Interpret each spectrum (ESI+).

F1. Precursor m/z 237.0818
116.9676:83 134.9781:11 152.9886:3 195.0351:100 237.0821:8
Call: Probably not a sample metabolite as such: calcium adduct ion, CaC8H21O3S+. Confidence 0.93. Retention time: 16.7 min.

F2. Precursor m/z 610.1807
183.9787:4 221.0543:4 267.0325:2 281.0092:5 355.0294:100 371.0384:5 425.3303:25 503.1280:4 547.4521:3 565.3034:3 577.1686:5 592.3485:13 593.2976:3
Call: Likely siloxane background ion. This scan alone may not settle the call. Confidence 0.93. Retention time: 16.7 min.

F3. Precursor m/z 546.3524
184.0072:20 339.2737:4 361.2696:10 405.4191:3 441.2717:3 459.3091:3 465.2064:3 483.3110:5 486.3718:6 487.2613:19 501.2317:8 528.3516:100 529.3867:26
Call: Ion formula C28H53NO7P+; adduct and structure open. This scan alone may not settle the call. Much of the strong signal is not assigned to this ion. Retention time: 16.9 min.

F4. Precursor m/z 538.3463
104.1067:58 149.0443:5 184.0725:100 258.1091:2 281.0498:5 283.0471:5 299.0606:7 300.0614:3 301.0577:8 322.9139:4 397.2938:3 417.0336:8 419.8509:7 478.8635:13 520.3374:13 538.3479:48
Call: Probably LPC 18:1;O, C26H52NO8P, as [M+H]+. Confidence 0.89. Retention time: 17.0 min.
Peak formulas, by exact mass: 104.1067 C5H14NO+; 149.0443 C5H9O5+; 184.0725 C5H15NO4P+; 520.3374 C26H51NO7P+ (H2O lost); 538.3479 precursor

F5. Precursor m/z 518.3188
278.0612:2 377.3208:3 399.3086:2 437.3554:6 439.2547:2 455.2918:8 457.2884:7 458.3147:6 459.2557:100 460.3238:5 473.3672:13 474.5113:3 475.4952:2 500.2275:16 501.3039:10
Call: Ion formula C24H50NNaO7P+; adduct and structure open. This scan alone may not settle the call. Much of the strong signal is not assigned to this ion. Retention time: 17.1 min.

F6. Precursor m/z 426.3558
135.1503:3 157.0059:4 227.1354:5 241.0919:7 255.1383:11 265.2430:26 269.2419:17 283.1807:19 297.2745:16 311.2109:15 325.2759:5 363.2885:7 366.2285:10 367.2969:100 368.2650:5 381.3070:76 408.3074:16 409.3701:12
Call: Ion formula C25H48NO4+; adduct and structure open. This scan alone may not settle the call. Much of the strong signal is not assigned to this ion. Retention time: 17.1 min.

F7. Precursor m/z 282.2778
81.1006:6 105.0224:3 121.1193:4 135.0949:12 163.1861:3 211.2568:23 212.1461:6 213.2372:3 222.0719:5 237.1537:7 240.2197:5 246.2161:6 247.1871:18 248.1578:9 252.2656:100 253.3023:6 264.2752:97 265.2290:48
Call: Tentative composition C18H36NO+. Much of the strong signal is not assigned to this ion. Retention time: 17.2 min.

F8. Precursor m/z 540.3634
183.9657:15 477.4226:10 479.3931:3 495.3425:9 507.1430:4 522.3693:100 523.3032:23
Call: Ion formula C26H55NO8P+; adduct and structure open. This scan alone may not settle the call. Much of the strong signal is not assigned to this ion. Retention time: 17.3 min.

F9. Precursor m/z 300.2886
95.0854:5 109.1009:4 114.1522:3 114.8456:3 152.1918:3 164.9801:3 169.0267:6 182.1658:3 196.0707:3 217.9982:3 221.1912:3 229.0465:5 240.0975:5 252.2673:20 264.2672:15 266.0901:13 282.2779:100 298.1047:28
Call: Ion C18H38NO2+, likely [M+H]+ of C18H37NO2; structure open. Confidence 0.84. Retention time: 17.3 min.
Peak formulas, by exact mass: 95.0854 C7H11+; 252.2673 C17H34N+ (CH4O2 lost); 264.2672 C18H34N+ (2 H2O lost); 282.2779 C18H36NO+ (H2O lost)

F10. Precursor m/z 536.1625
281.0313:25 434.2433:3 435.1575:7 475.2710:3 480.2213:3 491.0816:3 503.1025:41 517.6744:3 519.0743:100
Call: Likely siloxane background ion. This scan alone may not settle the call. Confidence 0.93. Retention time: 17.4 min.

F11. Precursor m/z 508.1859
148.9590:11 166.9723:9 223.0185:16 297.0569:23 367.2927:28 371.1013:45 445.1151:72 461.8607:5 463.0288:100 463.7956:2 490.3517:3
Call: Likely siloxane background ion. This scan alone may not settle the call. Confidence 0.93. Retention time: 17.5 min.

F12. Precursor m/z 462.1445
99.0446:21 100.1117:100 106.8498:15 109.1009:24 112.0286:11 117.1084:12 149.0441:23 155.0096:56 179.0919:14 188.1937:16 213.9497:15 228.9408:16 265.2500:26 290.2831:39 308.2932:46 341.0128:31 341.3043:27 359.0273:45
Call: Small ions: 109.1009 C8H13+, 100.1117 C6H14N+. No formula scored well. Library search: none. Retention time: 17.6 min.

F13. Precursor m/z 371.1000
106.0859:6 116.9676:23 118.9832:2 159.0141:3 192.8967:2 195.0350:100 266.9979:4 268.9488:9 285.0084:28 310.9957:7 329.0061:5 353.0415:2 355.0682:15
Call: Likely siloxane background ion. This scan alone may not settle the call. Confidence 0.93. Retention time: 17.6 min.

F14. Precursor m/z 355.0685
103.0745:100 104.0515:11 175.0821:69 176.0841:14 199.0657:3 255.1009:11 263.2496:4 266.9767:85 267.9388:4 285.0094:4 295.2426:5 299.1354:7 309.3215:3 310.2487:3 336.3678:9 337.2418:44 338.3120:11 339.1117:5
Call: Likely siloxane background ion. This scan alone may not settle the call. Confidence 0.93. Retention time: 17.7 min.

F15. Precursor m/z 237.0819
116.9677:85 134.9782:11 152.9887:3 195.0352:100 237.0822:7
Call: Probably not a sample metabolite as such: calcium adduct ion, CaC8H21O3S+. Confidence 0.93. Retention time: 17.7 min.

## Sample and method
Organism: Mus musculus
Mass spectrometer: LTQ Orbitrap Velos Pro
Preparation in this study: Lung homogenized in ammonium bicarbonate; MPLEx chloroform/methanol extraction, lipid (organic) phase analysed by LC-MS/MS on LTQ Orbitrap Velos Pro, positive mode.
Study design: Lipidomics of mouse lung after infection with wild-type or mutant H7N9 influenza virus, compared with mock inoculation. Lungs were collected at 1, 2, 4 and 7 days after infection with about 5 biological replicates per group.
This injection: time: 2 days; material: lung; method: lipidomics LC-MS/MS positive mode, LTQ Orbitrap Velos Pro
Study: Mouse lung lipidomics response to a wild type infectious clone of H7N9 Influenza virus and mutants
Keywords: omics, lipidomics, H7N9
